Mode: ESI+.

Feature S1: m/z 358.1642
136.0762,100 C8H10NO+; 358.1646,83 C20H24NO5+ (precursor); 120.0441,65 C7H6NO+; 134.0612,55;
95.0493,52 C6H7O+; 81.0339,41 C5H5O+; 249.1117,31 C14H17O4+; 248.0914,28 C13H14NO4+;
121.0650,23 C8H9O+; 160.0771,22; 109.0646,20 C7H9O+; 127.0393,20 C6H7O3+;
223.0972,20 C12H15O4+; 122.0603,19 C7H8NO+; 148.0762,18 C9H10NO+; 67.0543,17 C5H7+;
198.1119,17 C10H16NO3+; 91.0544,16 C7H7+; 83.0127,16 C4H3O2+; 108.0461,15;
326.1379,14 C19H20NO4+ (CH4O lost); 81.0702,13 C6H9+; 137.0603,13 C8H9O2+; 144.0814,12 C10H10N+;
149.0591,12 C9H9O2+; 109.0527,11 C6H7NO+•; 188.0734,11; 184.0725,11 C9H12O4+•
Annotation: Best ion formula, uncertain: C20H24NO5+. Estimated probability 0.83. Retention 8.0 min.

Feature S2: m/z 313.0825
213.0662,100 C12H9N2O2+; 185.0710,27 C11H9N2O+; 214.0695,12; 239.0458,6 C13H7N2O3+ (C3H6O2 lost);
158.0601,6 C10H8NO+; 186.0554,5 C11H8NO2+
Annotation: Best ion formula, uncertain: C16H13N2O5+. Estimated probability 0.51. Retention 8.2 min.

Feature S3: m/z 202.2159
76.0758,100 C3H10NO+; 202.2167,97 C12H28NO+ (precursor); 71.0854,68 C5H11+; 85.1013,67 C6H13+;
135.0438,16; 91.0539,15; 115.0540,13; 128.0624,12;
200.1293,7; 95.0503,6; 174.0919,6; 188.0839,6;
103.0543,6; 161.0597,6; 86.0599,5; 129.0710,5;
57.0693,5 C4H9+; 86.1050,5; 92.0605,5; 145.0651,5;
65.0392,5; 142.1583,5 C9H20N+ (C3H8O lost); 141.0703,4; 172.0904,4;
175.0776,4; 77.0823,4; 176.0953,4
Annotation: Ion C12H28NO+, likely [M+H]+ of C12H27NO; structure open. Estimated probability 0.84. Retention 8.2 min.

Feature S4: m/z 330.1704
95.0493,100 C6H7O+; 67.0541,26 C5H7+; 312.1595,22 C19H22NO3+ (H2O lost); 258.1128,16 C15H16NO3+ (C4H8O lost);
330.1701,12 C19H24NO4+ (precursor); 203.1058,9 C13H15O2+; 262.1079,8 C14H16NO4+ (C5H8 lost); 284.1641,6 C18H22NO2+ (CH2O2 lost);
256.1713,6 C17H22NO+ (C2H2O3 lost); 245.1178,6 C15H17O3+ (C4H7NO lost); 198.0903,5; 65.0387,5 C5H5+
Annotation: Best ion formula, uncertain: C19H24NO4+. Estimated probability 0.60. Retention 8.2 min.

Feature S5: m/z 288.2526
88.0757,100 C4H10NO+; 227.2005,55 C14H27O2+ (C2H7NO lost); 106.0861,36 C4H12NO2+; 70.0651,21 C4H8N+;
151.0387,19; 134.0616,18; 191.1059,14; 256.1328,14;
288.2524,13 C16H34NO3+ (precursor); 228.2062,13; 274.0847,11; 243.1022,11;
202.0860,11; 95.0502,10 C6H7O+; 79.0544,9 C6H7+; 271.0959,8;
115.0544,7; 201.0779,7; 244.1053,6; 152.0616,6;
259.0630,6; 144.1032,6; 286.1433,6; 106.0636,5;
193.0531,5; 116.0662,5; 191.0683,5; 245.1186,5
Annotation: Tentatively Lauryl diethanolamide, CCCCCCCCCCCC(=O)N(CCO)CCO or a related isomer (C16H33NO3, [M+H]+). Class: Fatty Acyls. Estimated probability 0.61. Retention 8.3 min.
Chance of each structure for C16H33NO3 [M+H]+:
Lauryl diethanolamide, CCCCCCCCCCCC(=O)N(CCO)CCO 0.61
2-(2-hydroxyethylamino)ethyl dodecanoate, CCCCCCCCCCCC(=O)OCCNCCO 0.03
not listed 0.36

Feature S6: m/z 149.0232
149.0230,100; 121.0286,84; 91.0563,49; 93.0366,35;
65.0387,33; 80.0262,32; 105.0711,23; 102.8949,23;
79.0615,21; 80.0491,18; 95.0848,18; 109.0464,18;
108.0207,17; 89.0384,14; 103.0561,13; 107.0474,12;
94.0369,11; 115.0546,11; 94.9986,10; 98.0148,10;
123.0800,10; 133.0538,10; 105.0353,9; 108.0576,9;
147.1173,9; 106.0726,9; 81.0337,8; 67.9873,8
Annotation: Composition C8H5O3+; not identified further. Retention 8.0 min.

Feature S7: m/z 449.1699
395.1236,100 C21H19N2O6+ (C4H6 lost); 258.0761,37 C14H12NO4+; 449.1701,36 C25H25N2O6+ (precursor); 206.0815,32 C11H12NO3+;
172.0394,19 C10H6NO2+; 396.1270,17; 232.0971,13 C13H14NO3+; 243.1019,10 C15H15O3+;
230.0811,9 C13H12NO3+; 162.0557,8 C9H8NO2+; 216.0663,6 C12H10NO3+; 259.0801,4;
144.0446,4 C9H6NO+
Annotation: Ion C25H25N2O6+, likely [M+H]+ of C25H24N2O6; structure open. Estimated probability 0.77. Retention 8.1 min.

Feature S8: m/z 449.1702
395.1235,100 C21H19N2O6+ (C4H6 lost); 258.0761,45 C14H12NO4+; 206.0815,42 C11H12NO3+; 449.1705,33 C25H25N2O6+ (precursor);
172.0397,25 C10H6NO2+; 232.0971,17 C13H14NO3+; 396.1269,16; 243.1015,10 C15H15O3+;
230.0815,10 C13H12NO3+; 216.0656,9 C12H10NO3+; 162.0555,8 C9H8NO2+; 259.0799,6;
144.0445,5 C9H6NO+; 190.0505,4 C10H8NO3+
Annotation: Ion C25H25N2O6+, likely [M+H]+ of C25H24N2O6; structure open. Estimated probability 0.77. Retention 8.1 min.

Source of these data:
Sample origin: Penicillium chrysogenum
Mass spectrometer: impact II
Preparation in this study: Fungal extracts analyzed on a Bruker Impact II QTOF mass spectrometer.
Material: fungal extract
Data set: Set of Amazonian fungal strains part 3
MassIVE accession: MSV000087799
